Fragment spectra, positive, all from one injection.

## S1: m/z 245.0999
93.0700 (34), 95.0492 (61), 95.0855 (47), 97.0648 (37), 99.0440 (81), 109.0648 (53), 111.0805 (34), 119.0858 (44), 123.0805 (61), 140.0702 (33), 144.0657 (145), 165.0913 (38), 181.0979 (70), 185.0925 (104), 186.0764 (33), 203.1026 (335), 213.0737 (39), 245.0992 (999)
Best ion formula, uncertain: C9H18NaO6+. RT 1.4 min.

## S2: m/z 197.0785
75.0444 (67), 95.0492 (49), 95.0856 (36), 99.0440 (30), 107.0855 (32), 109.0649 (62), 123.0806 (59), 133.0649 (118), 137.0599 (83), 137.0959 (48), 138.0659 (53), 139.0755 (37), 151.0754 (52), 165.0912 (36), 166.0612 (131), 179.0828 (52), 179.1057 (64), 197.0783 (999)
The ion is C8H14NaO4+. Another ion of the same compound would help confirm this. RT 1.4 min.

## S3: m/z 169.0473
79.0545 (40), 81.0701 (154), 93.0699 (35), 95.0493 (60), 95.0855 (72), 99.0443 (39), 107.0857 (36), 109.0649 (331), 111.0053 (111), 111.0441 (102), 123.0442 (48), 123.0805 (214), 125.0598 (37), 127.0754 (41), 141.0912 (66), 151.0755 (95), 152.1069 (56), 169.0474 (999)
Best ion formula, uncertain: C6H10NaO4+. RT 1.4 min.

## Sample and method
Source given for the study: environmental samples
Mass spectrometer: Q Exactive
Preparation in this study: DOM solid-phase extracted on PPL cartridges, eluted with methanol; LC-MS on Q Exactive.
Study design: Non-targeted metabolomics of dissolved organic matter extracted from seawater of a Patagonian fjord. Samples were taken at several stations and depths.
Setting: water depth 25 m
Extract: PPL solid-phase extraction, methanol
Material: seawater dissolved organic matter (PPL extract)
Project: DOM - Patagonia Fjord
